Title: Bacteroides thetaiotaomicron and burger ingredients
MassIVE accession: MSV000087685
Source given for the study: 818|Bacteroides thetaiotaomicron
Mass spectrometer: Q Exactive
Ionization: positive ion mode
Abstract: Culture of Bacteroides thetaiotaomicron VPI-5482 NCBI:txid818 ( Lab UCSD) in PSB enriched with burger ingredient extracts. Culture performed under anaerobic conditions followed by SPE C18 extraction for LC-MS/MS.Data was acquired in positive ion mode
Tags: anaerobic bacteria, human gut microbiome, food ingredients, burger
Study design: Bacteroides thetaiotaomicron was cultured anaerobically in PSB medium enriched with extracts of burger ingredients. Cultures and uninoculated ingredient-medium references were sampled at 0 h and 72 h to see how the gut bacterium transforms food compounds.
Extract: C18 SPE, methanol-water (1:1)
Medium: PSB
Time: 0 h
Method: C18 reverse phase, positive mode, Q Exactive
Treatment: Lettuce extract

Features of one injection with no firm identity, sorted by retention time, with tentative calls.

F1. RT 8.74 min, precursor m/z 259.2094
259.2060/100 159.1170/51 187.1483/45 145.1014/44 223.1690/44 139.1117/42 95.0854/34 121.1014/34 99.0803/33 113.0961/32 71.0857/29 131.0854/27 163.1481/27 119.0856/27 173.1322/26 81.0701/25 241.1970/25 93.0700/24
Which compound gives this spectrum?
Small ions: 113.0961 C7H13O+, 99.0803 C6H11O+, 71.0857 C5H11+.

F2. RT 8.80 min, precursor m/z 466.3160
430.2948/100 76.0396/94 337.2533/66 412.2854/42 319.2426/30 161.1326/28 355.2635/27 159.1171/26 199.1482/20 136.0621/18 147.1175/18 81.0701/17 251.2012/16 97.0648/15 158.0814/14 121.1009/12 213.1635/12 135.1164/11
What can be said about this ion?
[M+H]+ of C26H43NO6; best candidate, uncertain: glycohyocholic acid, CC(CCC(=O)NCC(=O)O)C1CCC2C3C(O)C(O)C4CC(O)CCC4(C)C3CCC12C. Likely class: Steroids and steroid derivatives.
Possible structures for C26H43NO6 [M+H]+ (probability): glycohyocholic acid, CC(CCC(=O)NCC(=O)O)C1CCC2C3C(O)C(O)C4CC(O)CCC4(C)C3CCC12C (67%); something else (33%)
Peaks: 76.0396 = C2H6NO2+; 81.0701 = C6H9+; 97.0648 = C6H9O+; 121.1009 = C9H13+; 135.1164 = C10H15+; 147.1175 = C11H15+; 158.0814 = C7H12NO3+; 159.1171 = C12H15+; 161.1326 = C12H17+; 199.1482 = C15H19+; 213.1635 = C16H21+; 251.2012 = C16H27O2+; 319.2426 = C24H31+; 337.2533 = C24H33O+; 355.2635 = C24H35O2+; 412.2854 = C26H38NO3+ loss of 3 H2O; 430.2948 = C26H40NO4+ loss of 2 H2O

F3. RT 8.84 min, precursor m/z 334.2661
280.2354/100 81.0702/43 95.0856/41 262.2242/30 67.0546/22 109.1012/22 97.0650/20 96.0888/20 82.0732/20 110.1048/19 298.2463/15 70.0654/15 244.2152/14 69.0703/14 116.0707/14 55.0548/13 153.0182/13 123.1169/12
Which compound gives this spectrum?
Precursor loses 3 H2O to 280.2354. Small ions: 123.1169 C9H15+, 116.0707 C5H10NO2+, 109.1012 C8H13+, 97.0650 C6H9O+, 95.0856 C7H11+, 81.0702 C6H9+, 70.0654 C4H8N+, 69.0703 C5H9+, 67.0546 C5H7+, 55.0548 C4H7+.

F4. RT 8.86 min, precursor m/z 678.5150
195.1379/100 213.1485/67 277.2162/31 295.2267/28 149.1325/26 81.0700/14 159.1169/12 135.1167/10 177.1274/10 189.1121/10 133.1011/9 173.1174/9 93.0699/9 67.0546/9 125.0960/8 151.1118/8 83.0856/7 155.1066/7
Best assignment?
C36H72NO10+; most likely C36H68O10 as [M+NH4]+. No structure assigned.
Peaks: 67.0546 = C5H7+; 81.0700 = C6H9+; 83.0856 = C6H11+; 93.0699 = C7H9+; 125.0960 = C8H13O+; 133.1011 = C10H13+; 135.1167 = C10H15+; 149.1325 = C11H17+; 151.1118 = C10H15O+; 155.1066 = C9H15O2+; 159.1169 = C12H15+; 173.1174 = C9H17O3+; 177.1274 = C12H17O+; 189.1121 = C9H17O4+; 195.1379 = C12H19O2+; 213.1485 = C12H21O3+; 277.2162 = C18H29O2+; 295.2267 = C18H31O3+

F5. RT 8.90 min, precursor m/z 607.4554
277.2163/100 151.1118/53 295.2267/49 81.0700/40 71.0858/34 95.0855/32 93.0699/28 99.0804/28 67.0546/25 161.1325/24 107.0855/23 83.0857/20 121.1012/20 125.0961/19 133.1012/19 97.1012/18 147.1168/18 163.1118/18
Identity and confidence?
Best ion formula, uncertain: C36H63O7+. Another ion of the same compound would help confirm this.
Peaks: 67.0546 = C5H7+; 71.0858 = C5H11+; 81.0700 = C6H9+; 83.0857 = C6H11+; 93.0699 = C7H9+; 95.0855 = C7H11+; 97.1012 = C7H13+; 99.0804 = C6H11O+; 107.0855 = C8H11+; 121.1012 = C9H13+; 125.0961 = C8H13O+; 133.1012 = C10H13+; 147.1168 = C11H15+; 151.1118 = C10H15O+; 161.1325 = C12H17+; 163.1118 = C11H15O+; 277.2163 = C18H29O2+; 295.2267 = C18H31O3+

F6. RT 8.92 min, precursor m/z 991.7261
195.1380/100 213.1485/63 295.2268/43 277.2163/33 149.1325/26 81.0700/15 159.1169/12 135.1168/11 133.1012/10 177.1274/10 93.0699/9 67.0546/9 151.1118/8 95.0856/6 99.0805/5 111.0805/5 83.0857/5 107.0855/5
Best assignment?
Small ions: 159.1169 C12H15+, 151.1118 C10H15O+, 149.1325 C11H17+, 135.1168 C10H15+, 133.1012 C10H13+, 111.0805 C7H11O+, 99.0805 C6H11O+, 95.0856 C7H11+, 93.0699 C7H9+, 83.0857 C6H11+, 81.0700 C6H9+, 67.0546 C5H7+.

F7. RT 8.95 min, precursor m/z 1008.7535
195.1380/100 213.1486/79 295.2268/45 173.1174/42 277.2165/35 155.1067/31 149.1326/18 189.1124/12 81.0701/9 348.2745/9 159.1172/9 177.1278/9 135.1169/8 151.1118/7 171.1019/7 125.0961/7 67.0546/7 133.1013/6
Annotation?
Small ions: 173.1174 C9H17O3+, 171.1019 C9H15O3+, 159.1172 C12H15+, 155.1067 C9H15O2+, 151.1118 C10H15O+, 149.1326 C11H17+, 135.1169 C10H15+, 133.1013 C10H13+, 125.0961 C8H13O+, 81.0701 C6H9+, 67.0546 C5H7+.

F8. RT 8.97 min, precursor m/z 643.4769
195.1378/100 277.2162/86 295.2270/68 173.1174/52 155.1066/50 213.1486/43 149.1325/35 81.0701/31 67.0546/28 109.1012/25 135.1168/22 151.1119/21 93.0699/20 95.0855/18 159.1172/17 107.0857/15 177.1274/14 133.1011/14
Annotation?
Best ion formula, uncertain: C36H67O9+. Another ion of the same compound would help confirm this.
Peaks: 67.0546 = C5H7+; 81.0701 = C6H9+; 93.0699 = C7H9+; 95.0855 = C7H11+; 107.0857 = C8H11+; 109.1012 = C8H13+; 133.1011 = C10H13+; 135.1168 = C10H15+; 149.1325 = C11H17+; 151.1119 = C10H15O+; 155.1066 = C9H15O2+; 159.1172 = C12H15+; 173.1174 = C9H17O3+; 177.1274 = C12H17O+; 195.1378 = C12H19O2+; 213.1486 = C12H21O3+; 277.2162 = C18H29O2+; 295.2270 = C18H31O3+

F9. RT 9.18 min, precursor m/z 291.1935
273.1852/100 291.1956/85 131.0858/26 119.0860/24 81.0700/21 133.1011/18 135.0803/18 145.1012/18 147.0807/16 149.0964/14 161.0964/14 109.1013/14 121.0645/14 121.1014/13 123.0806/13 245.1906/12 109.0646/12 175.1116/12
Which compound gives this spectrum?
Small ions: 135.0803 C9H11O+, 133.1011 C10H13+, 123.0806 C8H11O+, 121.1014 C9H13+, 109.1013 C8H13+, 109.0646 C7H9O+, 81.0700 C6H9+.

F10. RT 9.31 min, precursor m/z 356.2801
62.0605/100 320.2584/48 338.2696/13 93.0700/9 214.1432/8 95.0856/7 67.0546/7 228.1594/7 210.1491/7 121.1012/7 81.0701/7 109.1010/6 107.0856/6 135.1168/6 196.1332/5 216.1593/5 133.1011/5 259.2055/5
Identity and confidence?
Tentatively the lipid NAE 18:2;O2 (C20H37NO4, [M+H]+).
Peaks: 62.0605 = C2H8NO+; 67.0546 = C5H7+; 81.0701 = C6H9+; 93.0700 = C7H9+; 95.0856 = C7H11+; 107.0856 = C8H11+; 109.1010 = C8H13+; 121.1012 = C9H13+; 133.1011 = C10H13+; 135.1168 = C10H15+; 196.1332 = C11H18NO2+; 210.1491 = C12H20NO2+; 214.1432 = C11H20NO3+; 216.1593 = C11H22NO3+; 228.1594 = C12H22NO3+; 259.2055 = C18H27O+ loss of C2H11NO3; 320.2584 = C20H34NO2+ loss of 2 H2O; 338.2696 = C20H36NO3+ loss of H2O

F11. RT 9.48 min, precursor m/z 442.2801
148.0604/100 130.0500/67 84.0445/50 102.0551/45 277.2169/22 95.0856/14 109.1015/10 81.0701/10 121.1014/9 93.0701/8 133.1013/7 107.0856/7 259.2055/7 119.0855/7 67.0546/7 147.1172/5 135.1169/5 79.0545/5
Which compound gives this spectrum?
C23H40NO7+; most likely C23H39NO7 as [M+H]+. No structure assigned. Likely class: Carboxylic acids and derivatives.
Peaks: 67.0546 = C5H7+; 79.0545 = C6H7+; 81.0701 = C6H9+; 84.0445 = C4H6NO+; 93.0701 = C7H9+; 95.0856 = C7H11+; 102.0551 = C4H8NO2+; 107.0856 = C8H11+; 109.1015 = C8H13+; 119.0855 = C9H11+; 121.1014 = C9H13+; 130.0500 = C5H8NO3+; 133.1013 = C10H13+; 135.1169 = C10H15+; 147.1172 = C11H15+; 148.0604 = C5H10NO4+; 259.2055 = C18H27O+; 277.2169 = C18H29O2+

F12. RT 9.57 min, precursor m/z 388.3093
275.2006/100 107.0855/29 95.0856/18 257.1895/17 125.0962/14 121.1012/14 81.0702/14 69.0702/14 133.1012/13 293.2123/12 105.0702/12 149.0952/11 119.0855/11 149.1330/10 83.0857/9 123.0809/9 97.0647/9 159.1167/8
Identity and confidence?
Small ions: 159.1167 C12H15+, 149.1330 C11H17+, 133.1012 C10H13+, 125.0962 C8H13O+, 123.0809 C8H11O+, 121.1012 C9H13+, 119.0855 C9H11+, 107.0855 C8H11+, 105.0702 C8H9+, 97.0647 C6H9O+, 95.0856 C7H11+, 83.0857 C6H11+, 81.0702 C6H9+, 69.0702 C5H9+.

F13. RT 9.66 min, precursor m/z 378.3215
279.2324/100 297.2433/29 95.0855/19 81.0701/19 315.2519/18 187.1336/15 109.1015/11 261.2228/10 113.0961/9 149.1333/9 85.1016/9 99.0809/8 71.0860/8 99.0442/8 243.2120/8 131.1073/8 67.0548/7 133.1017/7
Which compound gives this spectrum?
C20H44NO5+; most likely C20H40O5 as [M+NH4]+. No structure assigned.
Peaks: 67.0548 = C5H7+; 71.0860 = C5H11+; 81.0701 = C6H9+; 85.1016 = C6H13+; 95.0855 = C7H11+; 99.0442 = C5H7O2+; 99.0809 = C6H11O+; 109.1015 = C8H13+; 113.0961 = C7H13O+; 131.1073 = C7H15O2+; 133.1017 = C10H13+; 149.1333 = C11H17+; 187.1336 = C10H19O3+; 279.2324 = C18H31O2+ loss of C2H13NO3; 297.2433 = C18H33O3+ loss of C2H11NO2; 315.2519 = C18H35O4+ loss of C2H9NO

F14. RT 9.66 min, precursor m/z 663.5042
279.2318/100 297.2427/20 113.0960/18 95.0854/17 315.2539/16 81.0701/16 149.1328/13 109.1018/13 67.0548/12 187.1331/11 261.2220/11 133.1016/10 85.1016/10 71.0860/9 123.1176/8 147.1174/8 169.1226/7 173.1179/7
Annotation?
Tentative formulas, best first: C36H71O10+ (96% of fragment height). The first would be C36H70O10 as [M+H]+. Under C36H71O10+: main product ions: 315.2539 C18H35O4+, 297.2427 C18H33O3+, 279.2318 C18H31O2+, 261.2220 C18H29O+, 187.1331 C10H19O3+, 173.1179 C9H17O3+, 169.1226 C10H17O2+, 149.1328 C11H17+, 147.1174 C11H15+, 133.1016 C10H13+, 123.1176 C9H15+, 113.0960 C7H13O+, 109.1018 C8H13+, 95.0854 C7H11+, 85.1016 C6H13+, 81.0701 C6H9+, 71.0860 C5H11+, 67.0548 C5H7+.

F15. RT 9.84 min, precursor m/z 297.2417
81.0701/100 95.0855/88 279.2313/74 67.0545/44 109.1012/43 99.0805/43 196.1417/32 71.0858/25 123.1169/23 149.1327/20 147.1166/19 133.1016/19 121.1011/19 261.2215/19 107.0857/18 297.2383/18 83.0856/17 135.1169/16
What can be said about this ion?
Tentatively the lipid FA 18:1;O2 (C18H34O4, [M+H-H2O]+).
Peaks: 67.0545 = C5H7+; 71.0858 = C5H11+; 81.0701 = C6H9+; 83.0856 = C6H11+; 95.0855 = C7H11+; 99.0805 = C6H11O+; 107.0857 = C8H11+; 109.1012 = C8H13+; 121.1011 = C9H13+; 123.1169 = C9H15+; 133.1016 = C10H13+; 135.1169 = C10H15+; 147.1166 = C11H15+; 149.1327 = C11H17+; 261.2215 = C18H29O+ loss of 2 H2O; 279.2313 = C18H31O2+ loss of H2O

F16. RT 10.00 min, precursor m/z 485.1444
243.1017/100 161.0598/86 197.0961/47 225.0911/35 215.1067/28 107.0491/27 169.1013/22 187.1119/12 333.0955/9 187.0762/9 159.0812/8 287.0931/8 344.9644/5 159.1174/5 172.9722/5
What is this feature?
[M+H]+ of C25H24O10; best candidate, uncertain: 11beta,13-dihydrolactucopicrin 15-oxalate, CC1=C2C(=O)C=C(COC(=O)C(=O)O)C2C2OC(=O)C(C)C2C(OC(=O)Cc2ccc(O)cc2)C1.
Possible structures for C25H24O10 [M+H]+ (probability): 11beta,13-dihydrolactucopicrin 15-oxalate, CC1=C2C(=O)C=C(COC(=O)C(=O)O)C2C2OC(=O)C(C)C2C(OC(=O)Cc2ccc(O)cc2)C1 (63%); something else (37%)
Peaks: 107.0491 = C7H7O+; 159.0812 = C11H11O+; 159.1174 = C12H15+; 161.0598 = C10H9O2+; 169.1013 = C13H13+; 187.0762 = C12H11O2+; 187.1119 = C13H15O+; 197.0961 = C14H13O+; 215.1067 = C14H15O2+; 225.0911 = C15H13O2+; 243.1017 = C15H15O3+

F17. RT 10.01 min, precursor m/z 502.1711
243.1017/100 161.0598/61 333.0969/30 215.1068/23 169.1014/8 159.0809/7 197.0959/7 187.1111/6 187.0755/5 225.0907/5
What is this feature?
Best ion formula, uncertain: C25H28NO10+.
Peaks: 159.0809 = C11H11O+; 161.0598 = C10H9O2+; 169.1014 = C13H13+; 187.0755 = C12H11O2+; 187.1111 = C13H15O+; 197.0959 = C14H13O+; 215.1068 = C14H15O2+; 225.0907 = C15H13O2+; 243.1017 = C15H15O3+; 333.0969 = C17H17O7+

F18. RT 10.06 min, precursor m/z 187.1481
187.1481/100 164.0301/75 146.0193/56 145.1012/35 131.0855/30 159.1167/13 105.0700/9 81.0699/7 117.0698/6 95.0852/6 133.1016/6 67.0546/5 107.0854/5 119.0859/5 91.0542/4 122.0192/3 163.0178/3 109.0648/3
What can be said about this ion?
Best ion formula, uncertain: C14H19+.

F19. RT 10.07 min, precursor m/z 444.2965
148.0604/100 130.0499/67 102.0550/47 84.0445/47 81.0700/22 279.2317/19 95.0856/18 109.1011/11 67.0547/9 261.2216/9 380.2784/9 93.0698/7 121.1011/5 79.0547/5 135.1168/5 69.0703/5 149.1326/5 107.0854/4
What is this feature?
Tentatively 2-(17-carboxyheptadecanoylamino)pentanedioic acid, O=C(O)CCCCCCCCCCCCCCCCC(=O)NC(CCC(=O)O)C(=O)O or a related isomer (C23H41NO7, [M+H]+).
Possible structures for C23H41NO7 [M+H]+ (probability): 2-(17-carboxyheptadecanoylamino)pentanedioic acid, O=C(O)CCCCCCCCCCCCCCCCC(=O)NC(CCC(=O)O)C(=O)O (17%); O=C(O)CCC(NC(=O)CCCCCCCC1OC1CCCCCCCCO)C(=O)O (in silico) (5%); CCCCCCC(O)CC1OC1CCCCCCCC(=O)NC(CCC(=O)O)C(=O)O (in silico) (4%); something else (74%)
Peaks: 67.0547 = C5H7+; 69.0703 = C5H9+; 79.0547 = C6H7+; 81.0700 = C6H9+; 84.0445 = C4H6NO+; 93.0698 = C7H9+; 95.0856 = C7H11+; 102.0550 = C4H8NO2+; 107.0854 = C8H11+; 109.1011 = C8H13+; 121.1011 = C9H13+; 130.0499 = C5H8NO3+; 135.1168 = C10H15+; 148.0604 = C5H10NO4+; 149.1326 = C11H17+; 261.2216 = C18H29O+; 279.2317 = C18H31O2+; 380.2784 = C22H38NO4+ loss of CH2O2 + H2O

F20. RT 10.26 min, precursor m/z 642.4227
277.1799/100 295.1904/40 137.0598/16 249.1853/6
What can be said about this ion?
Best ion formula, uncertain: C34H60NO10+. Another ion of the same compound would help confirm this.
Peaks: 137.0598 = C8H9O2+; 249.1853 = C16H25O2+; 277.1799 = C17H25O3+; 295.1904 = C17H27O4+

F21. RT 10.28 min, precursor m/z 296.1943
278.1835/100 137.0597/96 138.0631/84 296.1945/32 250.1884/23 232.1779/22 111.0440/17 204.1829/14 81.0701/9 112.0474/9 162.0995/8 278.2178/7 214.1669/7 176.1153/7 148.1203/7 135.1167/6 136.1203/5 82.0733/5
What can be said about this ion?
Precursor loses H2O to 278.1835, CH2O2 to 250.1884, CH2O2 + H2O to 232.1779. Small ions: 81.0701 C6H9+.

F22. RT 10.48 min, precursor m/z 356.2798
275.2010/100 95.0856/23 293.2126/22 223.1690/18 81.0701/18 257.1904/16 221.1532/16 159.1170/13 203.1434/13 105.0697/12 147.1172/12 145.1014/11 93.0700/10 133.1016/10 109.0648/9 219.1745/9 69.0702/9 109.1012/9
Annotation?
C20H38NO4+; most likely C20H34O4 as [M+NH4]+. No structure assigned.
Peaks: 69.0702 = C5H9+; 81.0701 = C6H9+; 93.0700 = C7H9+; 95.0856 = C7H11+; 105.0697 = C8H9+; 109.0648 = C7H9O+; 109.1012 = C8H13+; 133.1016 = C10H13+; 145.1014 = C11H13+; 147.1172 = C11H15+; 159.1170 = C12H15+; 223.1690 = C14H23O2+; 257.1904 = C18H25O+ loss of C2H13NO3; 275.2010 = C18H27O2+ loss of C2H11NO2

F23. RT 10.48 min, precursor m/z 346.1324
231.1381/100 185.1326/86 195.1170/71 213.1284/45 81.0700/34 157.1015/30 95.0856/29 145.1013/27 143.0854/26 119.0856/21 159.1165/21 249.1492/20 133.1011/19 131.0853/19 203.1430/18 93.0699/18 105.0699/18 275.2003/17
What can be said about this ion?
C15H24NO6S+; most likely C15H20O6S as [M+NH4]+. No structure assigned.
Peaks: 81.0700 = C6H9+; 93.0699 = C7H9+; 95.0856 = C7H11+; 105.0699 = C8H9+; 119.0856 = C9H11+; 131.0853 = C10H11+; 133.1011 = C10H13+; 143.0854 = C11H11+; 145.1013 = C11H13+; 157.1015 = C12H13+; 159.1165 = C12H15+; 185.1326 = C14H17+; 203.1430 = C14H19O+; 249.1492 = C15H21O3+ loss of H3NO3S

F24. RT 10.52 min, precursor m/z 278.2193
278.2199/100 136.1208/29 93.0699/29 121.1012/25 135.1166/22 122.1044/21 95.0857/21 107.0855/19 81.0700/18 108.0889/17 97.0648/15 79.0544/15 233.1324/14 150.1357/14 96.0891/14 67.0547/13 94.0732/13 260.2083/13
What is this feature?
Composition C18H29O2+; not identified further. What was isolated is the M+1 isotope of that ion.

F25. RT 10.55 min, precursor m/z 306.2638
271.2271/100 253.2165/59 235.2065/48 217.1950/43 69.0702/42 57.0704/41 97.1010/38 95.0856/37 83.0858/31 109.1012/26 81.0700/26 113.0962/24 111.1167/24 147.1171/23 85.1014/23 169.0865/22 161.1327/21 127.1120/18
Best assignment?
Tentatively 8,16-dihydroxyhexadecanoic acid, O=C(O)CCCCCCC(O)CCCCCCCCO or a related isomer (C16H32O4, [M+NH4]+).
Peaks: 57.0704 = C4H9+; 69.0702 = C5H9+; 81.0700 = C6H9+; 83.0858 = C6H11+; 85.1014 = C6H13+; 95.0856 = C7H11+; 97.1010 = C7H13+; 109.1012 = C8H13+; 111.1167 = C8H15+; 113.0962 = C7H13O+; 127.1120 = C8H15O+; 147.1171 = C11H15+; 161.1327 = C12H17+; 217.1950 = C16H25+ loss of H11NO4; 235.2065 = C16H27O+ loss of H9NO3; 253.2165 = C16H29O2+ loss of 2 H2O + NH3; 271.2271 = C16H31O3+ loss of H2O + NH3
